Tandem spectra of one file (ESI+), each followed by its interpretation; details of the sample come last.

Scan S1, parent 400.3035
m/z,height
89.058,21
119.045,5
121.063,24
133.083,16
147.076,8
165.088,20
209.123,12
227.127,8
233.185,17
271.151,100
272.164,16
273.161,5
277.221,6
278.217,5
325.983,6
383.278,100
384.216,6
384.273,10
The ion is C22H42NO5+. This scan alone may not settle the call. Eluted at 14.4 min.
Assigned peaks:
  227.127 C12H19O4+
  271.151 C14H23O5+
  383.278 C22H39O5+ loss of NH3
  384.273 C21H38NO5+ loss of CH4

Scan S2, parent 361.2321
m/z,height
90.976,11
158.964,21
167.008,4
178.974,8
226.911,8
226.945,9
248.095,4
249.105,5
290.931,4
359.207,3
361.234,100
Ion formula probably C20H34NaO4+. This scan alone may not settle the call. Eluted at 14.4 min.

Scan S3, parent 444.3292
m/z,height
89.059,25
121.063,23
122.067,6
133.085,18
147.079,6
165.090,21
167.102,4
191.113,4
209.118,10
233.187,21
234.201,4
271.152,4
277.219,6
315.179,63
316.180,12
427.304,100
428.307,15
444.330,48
Likely CC(C)(C)CC(C)(C)c1ccc(OCCOCCOCCOCCOCCO)cc1 (C24H42O6, [M+NH4]+). This scan alone may not settle the call. Eluted at 14.3 min.
Assigned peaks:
  147.079 C10H11O+
  209.118 C12H17O3+
  315.179 C16H27O6+ (piece *c1ccc(OCCOCCOCCOCCOCCO)cc1)
  427.304 C24H43O6+ loss of NH3
  444.330 C24H46NO6+ precursor
Structure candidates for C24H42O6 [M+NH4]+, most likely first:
  CC(C)(C)CC(C)(C)c1ccc(OCCOCCOCCOCCOCCO)cc1: 72%
  something else: 28%

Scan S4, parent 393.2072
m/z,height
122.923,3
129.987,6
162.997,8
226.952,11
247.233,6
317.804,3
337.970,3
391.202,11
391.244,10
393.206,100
The ion is C16H34NaO9+. Another ion of the same compound would help confirm this. Eluted at 14.2 min.

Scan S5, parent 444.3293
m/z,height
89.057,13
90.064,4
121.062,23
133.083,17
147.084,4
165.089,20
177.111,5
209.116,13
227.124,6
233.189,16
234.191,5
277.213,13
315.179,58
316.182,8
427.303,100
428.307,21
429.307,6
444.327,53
Likely CC(C)(C)CC(C)(C)c1ccc(OCCOCCOCCOCCOCCO)cc1 (C24H42O6, [M+NH4]+). This scan alone may not settle the call. Eluted at 14.3 min.
Assigned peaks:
  209.116 C12H17O3+
  315.179 C16H27O6+ (piece *c1ccc(OCCOCCOCCOCCOCCO)cc1)
  427.303 C24H43O6+ loss of NH3
  444.327 C24H46NO6+ precursor
Structure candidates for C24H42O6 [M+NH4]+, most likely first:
  CC(C)(C)CC(C)(C)c1ccc(OCCOCCOCCOCCOCCO)cc1: 72%
  something else: 28%

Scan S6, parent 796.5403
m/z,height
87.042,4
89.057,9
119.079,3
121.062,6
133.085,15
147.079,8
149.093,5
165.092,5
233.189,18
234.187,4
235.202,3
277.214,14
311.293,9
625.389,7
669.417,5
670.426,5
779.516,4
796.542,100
Ion formula probably C40H78NO14+. This scan alone may not settle the call. Eluted at 14.3 min.

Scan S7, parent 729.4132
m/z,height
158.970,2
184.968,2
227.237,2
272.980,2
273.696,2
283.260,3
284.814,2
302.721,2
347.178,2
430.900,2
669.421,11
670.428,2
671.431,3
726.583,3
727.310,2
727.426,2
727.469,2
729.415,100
The ion is C36H66KO12+. Another ion of the same compound would help confirm this. Eluted at 14.2 min.

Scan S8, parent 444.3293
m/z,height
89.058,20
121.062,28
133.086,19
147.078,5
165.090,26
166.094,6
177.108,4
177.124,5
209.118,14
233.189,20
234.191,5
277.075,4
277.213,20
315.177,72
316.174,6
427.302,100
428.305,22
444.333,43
Likely CC(C)(C)CC(C)(C)c1ccc(OCCOCCOCCOCCOCCO)cc1 (C24H42O6, [M+NH4]+). Eluted at 14.3 min.
Assigned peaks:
  209.118 C12H17O3+
  315.177 C16H27O6+ (piece *c1ccc(OCCOCCOCCOCCOCCO)cc1)
  316.174 C15H26NO6+
  427.302 C24H43O6+ loss of NH3
  444.333 C24H46NO6+ precursor
Structure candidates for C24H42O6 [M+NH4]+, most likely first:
  CC(C)(C)CC(C)(C)c1ccc(OCCOCCOCCOCCOCCO)cc1: 73%
  CCCCCC(C)(C)c1ccc(OCCOCCOCCOCCOCCO)cc1: 5%
  something else: 22%

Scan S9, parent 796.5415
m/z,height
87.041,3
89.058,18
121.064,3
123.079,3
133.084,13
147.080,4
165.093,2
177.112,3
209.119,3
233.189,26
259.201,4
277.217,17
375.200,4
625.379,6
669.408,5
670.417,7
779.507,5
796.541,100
Ion formula probably C40H78NO14+. This scan alone may not settle the call. Eluted at 14.3 min.
Assigned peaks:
  89.058 C4H9O2+
  123.079 C8H11O+
  133.084 C6H13O3+
  147.080 C10H11O+
  277.217 C18H29O2+
  375.200 C18H31O8+
  625.379 C30H57O13+
  669.408 C32H61O14+
  779.507 C40H75O14+ loss of NH3
  796.541 C40H78NO14+ precursor
Structure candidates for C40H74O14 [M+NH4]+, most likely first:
  Triton X-100.13, CC(C)(C)CC(C)(C)c1ccc(OCCOCCOCCOCCOCCOCCOCCOCCOCCOCCOCCOCCOCCO)cc1: 8%
  CCCCCCCCc1ccc(OCCOCCOCCOCCOCCOCCOCCOCCOCCOCCOCCOCCOCCO)cc1: 7%
  something else: 85%

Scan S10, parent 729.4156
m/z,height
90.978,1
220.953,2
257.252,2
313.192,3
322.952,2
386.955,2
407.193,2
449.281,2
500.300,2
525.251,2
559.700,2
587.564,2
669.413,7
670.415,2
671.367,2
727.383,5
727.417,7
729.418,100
The ion is C36H66KO12+. Another ion of the same compound would help confirm this. Eluted at 14.3 min.

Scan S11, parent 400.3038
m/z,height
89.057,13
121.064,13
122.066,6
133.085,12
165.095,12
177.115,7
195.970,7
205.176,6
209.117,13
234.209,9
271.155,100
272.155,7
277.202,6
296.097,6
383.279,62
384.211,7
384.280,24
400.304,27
Ion formula probably C22H42NO5+. Eluted at 14.4 min.
Assigned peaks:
  209.117 C12H17O3+
  271.155 C14H23O5+
  277.202 C14H29O5+
  383.279 C22H39O5+ loss of NH3
  400.304 C22H42NO5+ precursor

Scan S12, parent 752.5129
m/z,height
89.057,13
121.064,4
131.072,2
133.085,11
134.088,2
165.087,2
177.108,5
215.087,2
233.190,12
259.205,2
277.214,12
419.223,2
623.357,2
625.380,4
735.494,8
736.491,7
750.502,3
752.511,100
The ion is C38H74NO13+. Eluted at 14.3 min.
Assigned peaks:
  133.085 C6H13O3+
  215.087 C17H11+
  259.205 C18H27O+
  277.214 C18H29O2+
  419.223 C20H35O9+
  623.357 C30H55O13+
  625.380 C30H57O13+
  752.511 C38H74NO13+ precursor

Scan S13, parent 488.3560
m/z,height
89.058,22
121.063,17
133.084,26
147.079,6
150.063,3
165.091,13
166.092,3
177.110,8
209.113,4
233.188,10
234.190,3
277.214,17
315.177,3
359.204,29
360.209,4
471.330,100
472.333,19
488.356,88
Likely CC(C)(C)CC(C)(C)c1ccc(OCCOCCOCCOCCOCCOCCO)cc1 (C26H46O7, [M+NH4]+). Eluted at 14.3 min.
Assigned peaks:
  147.079 C10H11O+
  359.204 C18H31O7+ (piece *c1ccc(OCCOCCOCCOCCOCCOCCO)cc1)
  471.330 C26H47O7+ loss of NH3
  488.356 C26H50NO7+ precursor
Structure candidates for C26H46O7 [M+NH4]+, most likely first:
  CC(C)(C)CC(C)(C)c1ccc(OCCOCCOCCOCCOCCOCCO)cc1: 76%
  something else: 24%

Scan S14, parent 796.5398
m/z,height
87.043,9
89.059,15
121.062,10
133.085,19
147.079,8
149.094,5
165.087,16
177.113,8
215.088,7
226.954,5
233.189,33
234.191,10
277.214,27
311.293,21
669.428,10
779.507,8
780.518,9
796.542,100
Ion formula probably C40H78NO14+. This scan alone may not settle the call. Eluted at 14.4 min.
Assigned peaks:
  87.043 C4H7O2+
  89.059 C4H9O2+
  133.085 C6H13O3+
  147.079 C10H11O+
  149.094 C10H13O+
  277.214 C18H29O2+
  311.293 C20H39O2+
  779.507 C40H75O14+ loss of NH3
  796.542 C40H78NO14+ precursor
Structure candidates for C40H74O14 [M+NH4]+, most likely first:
  CCCCCCCCc1ccc(OCCOCCOCCOCCOCCOCCOCCOCCOCCOCCOCCOCCOCCO)cc1: 6%
  Triton X-100.13, CC(C)(C)CC(C)(C)c1ccc(OCCOCCOCCOCCOCCOCCOCCOCCOCCOCCOCCOCCOCCO)cc1: 5%
  something else: 89%

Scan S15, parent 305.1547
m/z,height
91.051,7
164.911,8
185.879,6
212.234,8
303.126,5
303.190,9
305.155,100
Ion formula probably C16H22ClN4+. This scan alone may not settle the call. Eluted at 14.4 min.

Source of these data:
Acquired on: maXis 4G
Sample: run type: blank
Title: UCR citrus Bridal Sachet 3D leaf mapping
